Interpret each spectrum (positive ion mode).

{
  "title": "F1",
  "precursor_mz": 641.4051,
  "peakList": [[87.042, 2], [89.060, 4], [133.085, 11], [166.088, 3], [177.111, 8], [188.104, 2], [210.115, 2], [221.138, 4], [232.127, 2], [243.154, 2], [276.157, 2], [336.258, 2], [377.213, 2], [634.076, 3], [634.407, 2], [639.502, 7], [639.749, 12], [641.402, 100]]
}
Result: Tentative composition C36H58NaO8+. A better scan would help confirm this. It comes off at 463 s.

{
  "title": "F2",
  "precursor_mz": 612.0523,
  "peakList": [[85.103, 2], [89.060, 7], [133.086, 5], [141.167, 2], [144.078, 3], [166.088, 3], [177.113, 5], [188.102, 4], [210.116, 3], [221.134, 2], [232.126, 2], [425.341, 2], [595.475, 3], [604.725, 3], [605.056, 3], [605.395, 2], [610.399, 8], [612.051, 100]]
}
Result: Small ions: 133.086 C6H13O3+, 89.060 C4H9O2+. Commonly read as 133.086 (polyethylene glycol unit), 89.060 (polyethylene glycol unit), though other structures fit. No formula scored well. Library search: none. It comes off at 467 s.

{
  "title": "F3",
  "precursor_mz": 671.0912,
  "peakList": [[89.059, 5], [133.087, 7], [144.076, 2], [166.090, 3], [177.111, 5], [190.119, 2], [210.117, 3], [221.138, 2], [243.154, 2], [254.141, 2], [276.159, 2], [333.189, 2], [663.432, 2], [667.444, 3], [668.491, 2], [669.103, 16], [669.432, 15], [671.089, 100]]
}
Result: Small ions: 144.076 C5H10N3O2+, 89.059 C4H9O2+. Commonly read as 89.059 (polyethylene glycol unit), though other structures fit. No formula scored well. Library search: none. It comes off at 461 s.

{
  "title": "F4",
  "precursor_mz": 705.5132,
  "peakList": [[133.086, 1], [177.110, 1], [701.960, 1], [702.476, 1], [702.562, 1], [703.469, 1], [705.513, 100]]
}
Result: Tentative composition C36H74NaO11+. Another ion of the same compound would help confirm this. It comes off at 458 s.

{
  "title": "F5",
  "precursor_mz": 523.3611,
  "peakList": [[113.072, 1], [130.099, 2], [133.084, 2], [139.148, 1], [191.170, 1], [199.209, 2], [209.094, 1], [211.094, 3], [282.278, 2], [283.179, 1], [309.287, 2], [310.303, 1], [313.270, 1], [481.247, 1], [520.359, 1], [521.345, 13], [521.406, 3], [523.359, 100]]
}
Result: Tentative composition C28H52NaO7+. A better scan would help confirm this. It comes off at 456 s.

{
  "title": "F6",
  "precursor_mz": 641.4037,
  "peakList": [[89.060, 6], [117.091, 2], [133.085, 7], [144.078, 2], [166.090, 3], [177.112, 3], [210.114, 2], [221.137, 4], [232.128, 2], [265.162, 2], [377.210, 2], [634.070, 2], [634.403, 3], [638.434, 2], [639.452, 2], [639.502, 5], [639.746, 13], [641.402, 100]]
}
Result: Tentative composition C36H58NaO8+. A better scan would help confirm this. It comes off at 464 s.

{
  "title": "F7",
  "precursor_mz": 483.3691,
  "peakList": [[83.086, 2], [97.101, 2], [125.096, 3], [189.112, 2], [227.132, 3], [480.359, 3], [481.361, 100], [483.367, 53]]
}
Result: Tentative composition C28H51O6+. A better scan would help confirm this. Much of the strong signal is not assigned to this ion. It comes off at 456 s.

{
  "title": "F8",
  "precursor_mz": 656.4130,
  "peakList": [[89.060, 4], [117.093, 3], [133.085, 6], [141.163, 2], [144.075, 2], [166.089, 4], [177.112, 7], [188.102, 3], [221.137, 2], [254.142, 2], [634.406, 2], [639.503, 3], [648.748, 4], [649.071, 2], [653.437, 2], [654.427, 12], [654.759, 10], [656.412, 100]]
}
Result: Small ions: 141.163 C10H21+, 133.085 C6H13O3+. Commonly read as 133.085 (polyethylene glycol unit), though other structures fit. No formula scored well. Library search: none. It comes off at 464 s.

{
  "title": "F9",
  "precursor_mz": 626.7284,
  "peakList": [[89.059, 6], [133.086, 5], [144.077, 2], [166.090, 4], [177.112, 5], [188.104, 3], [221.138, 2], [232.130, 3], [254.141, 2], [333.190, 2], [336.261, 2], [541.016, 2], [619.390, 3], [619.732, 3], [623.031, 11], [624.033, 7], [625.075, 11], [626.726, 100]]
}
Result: Small ions: 133.086 C6H13O3+, 89.059 C4H9O2+. Commonly read as 133.086 (polyethylene glycol unit), 89.059 (polyethylene glycol unit), though other structures fit. No formula scored well. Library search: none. It comes off at 465 s.

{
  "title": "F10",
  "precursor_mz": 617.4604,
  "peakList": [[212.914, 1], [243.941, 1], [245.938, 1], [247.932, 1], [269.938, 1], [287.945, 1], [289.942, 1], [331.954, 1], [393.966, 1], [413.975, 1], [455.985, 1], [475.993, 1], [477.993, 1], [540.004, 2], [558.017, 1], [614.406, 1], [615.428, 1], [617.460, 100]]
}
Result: Tentative composition C32H66NaO9+. Another ion of the same compound would help confirm this. It comes off at 461 s.

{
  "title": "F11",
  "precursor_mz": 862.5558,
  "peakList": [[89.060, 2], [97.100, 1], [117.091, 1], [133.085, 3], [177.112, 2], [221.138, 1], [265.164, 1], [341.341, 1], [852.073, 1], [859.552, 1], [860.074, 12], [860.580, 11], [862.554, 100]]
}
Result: Small ions: 117.091 C6H13O2+, 89.060 C4H9O2+. No formula scored well. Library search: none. It comes off at 467 s.

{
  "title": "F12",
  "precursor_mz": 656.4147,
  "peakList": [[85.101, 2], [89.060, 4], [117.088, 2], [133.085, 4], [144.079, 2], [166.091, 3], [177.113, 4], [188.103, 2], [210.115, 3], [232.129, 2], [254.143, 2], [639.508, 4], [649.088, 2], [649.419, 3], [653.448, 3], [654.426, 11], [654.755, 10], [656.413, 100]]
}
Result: Small ions: 89.060 C4H9O2+, 85.101 C6H13+. Commonly read as 89.060 (polyethylene glycol unit), though other structures fit. No formula scored well. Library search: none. It comes off at 462 s.

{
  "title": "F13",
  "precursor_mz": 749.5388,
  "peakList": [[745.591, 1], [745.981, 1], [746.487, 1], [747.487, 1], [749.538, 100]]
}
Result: Tentative composition C38H78NaO12+. Another ion of the same compound would help confirm this. It comes off at 458 s.

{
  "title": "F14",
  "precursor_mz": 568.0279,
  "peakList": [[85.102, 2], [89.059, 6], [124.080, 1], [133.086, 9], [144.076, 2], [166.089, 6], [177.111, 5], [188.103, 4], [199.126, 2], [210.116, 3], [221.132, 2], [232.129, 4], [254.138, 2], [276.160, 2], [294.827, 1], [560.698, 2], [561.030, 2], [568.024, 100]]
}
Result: Small ions: 144.076 C5H10N3O2+, 133.086 C6H13O3+, 89.059 C4H9O2+, 85.102 C6H13+. Commonly read as 133.086 (polyethylene glycol unit), 89.059 (polyethylene glycol unit), though other structures fit. No formula scored well. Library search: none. It comes off at 468 s.

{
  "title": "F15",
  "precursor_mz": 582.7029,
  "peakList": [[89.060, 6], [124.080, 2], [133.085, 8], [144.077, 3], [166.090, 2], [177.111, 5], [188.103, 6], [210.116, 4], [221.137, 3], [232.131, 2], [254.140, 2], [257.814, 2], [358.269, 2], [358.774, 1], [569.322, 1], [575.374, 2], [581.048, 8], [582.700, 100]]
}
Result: Small ions: 144.077 C5H10N3O2+, 133.085 C6H13O3+, 89.060 C4H9O2+. Commonly read as 133.085 (polyethylene glycol unit), 89.060 (polyethylene glycol unit), though other structures fit. No formula scored well. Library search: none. It comes off at 468 s.

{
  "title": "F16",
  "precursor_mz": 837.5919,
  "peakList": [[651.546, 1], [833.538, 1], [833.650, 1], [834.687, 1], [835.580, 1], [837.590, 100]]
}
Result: Tentative composition C42H86NaO14+. Another ion of the same compound would help confirm this. It comes off at 457 s.

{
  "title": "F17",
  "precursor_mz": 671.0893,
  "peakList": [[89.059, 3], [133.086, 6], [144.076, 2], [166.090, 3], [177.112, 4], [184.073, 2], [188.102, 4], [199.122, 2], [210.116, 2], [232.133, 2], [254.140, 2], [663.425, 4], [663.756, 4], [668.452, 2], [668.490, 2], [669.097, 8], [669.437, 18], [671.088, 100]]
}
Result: Small ions: 144.076 C5H10N3O2+, 133.086 C6H13O3+, 89.059 C4H9O2+. Commonly read as 133.086 (polyethylene glycol unit), 89.059 (polyethylene glycol unit), though other structures fit. No formula scored well. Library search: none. It comes off at 462 s.

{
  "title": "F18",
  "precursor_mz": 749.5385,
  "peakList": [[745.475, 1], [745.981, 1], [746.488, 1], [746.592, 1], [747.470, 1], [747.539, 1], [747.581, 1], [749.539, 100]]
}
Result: Tentative composition C38H78NaO12+. Another ion of the same compound would help confirm this. It comes off at 457 s.

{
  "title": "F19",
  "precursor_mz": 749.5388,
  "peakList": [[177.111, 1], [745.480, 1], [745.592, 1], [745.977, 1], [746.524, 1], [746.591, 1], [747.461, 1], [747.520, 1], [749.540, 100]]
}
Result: Tentative composition C38H78NaO12+. Another ion of the same compound would help confirm this. It comes off at 458 s.

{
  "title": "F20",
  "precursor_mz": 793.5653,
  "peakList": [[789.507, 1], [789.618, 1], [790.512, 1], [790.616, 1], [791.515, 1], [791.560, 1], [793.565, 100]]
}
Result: Tentative composition C40H82NaO13+. Another ion of the same compound would help confirm this. It comes off at 456 s.

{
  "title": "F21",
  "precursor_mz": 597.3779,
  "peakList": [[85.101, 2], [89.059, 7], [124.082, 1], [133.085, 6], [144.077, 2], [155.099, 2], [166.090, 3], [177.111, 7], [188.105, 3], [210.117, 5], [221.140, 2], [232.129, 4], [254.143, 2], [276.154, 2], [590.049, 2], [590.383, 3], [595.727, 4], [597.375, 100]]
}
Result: Small ions: 144.077 C5H10N3O2+, 85.101 C6H13+. No formula scored well. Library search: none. It comes off at 466 s.

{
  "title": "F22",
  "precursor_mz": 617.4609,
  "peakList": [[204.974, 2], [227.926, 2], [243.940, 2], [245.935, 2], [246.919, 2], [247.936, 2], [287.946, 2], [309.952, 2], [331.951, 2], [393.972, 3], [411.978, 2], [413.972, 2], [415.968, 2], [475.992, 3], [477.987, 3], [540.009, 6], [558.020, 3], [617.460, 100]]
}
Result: Tentative composition C32H66NaO9+. Another ion of the same compound would help confirm this. It comes off at 460 s.

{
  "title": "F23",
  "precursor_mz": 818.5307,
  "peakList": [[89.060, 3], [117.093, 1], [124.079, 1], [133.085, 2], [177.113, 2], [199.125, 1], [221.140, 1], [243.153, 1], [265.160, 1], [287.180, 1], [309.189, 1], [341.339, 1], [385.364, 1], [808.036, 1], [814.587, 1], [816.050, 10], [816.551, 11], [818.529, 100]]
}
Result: Tentative composition C46H77NO9P+. A better scan would help confirm this. It comes off at 469 s.

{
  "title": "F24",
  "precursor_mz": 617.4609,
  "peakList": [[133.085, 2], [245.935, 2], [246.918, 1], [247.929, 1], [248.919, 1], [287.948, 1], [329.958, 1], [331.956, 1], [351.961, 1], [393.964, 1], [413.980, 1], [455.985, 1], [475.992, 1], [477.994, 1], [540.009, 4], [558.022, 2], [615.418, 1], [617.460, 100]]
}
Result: Tentative composition C32H66NaO9+. Another ion of the same compound would help confirm this. It comes off at 463 s.

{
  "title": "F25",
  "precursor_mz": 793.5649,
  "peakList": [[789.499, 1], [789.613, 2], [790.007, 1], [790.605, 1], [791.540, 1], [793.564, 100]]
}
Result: Tentative composition C40H82NaO13+. Another ion of the same compound would help confirm this. It comes off at 457 s.
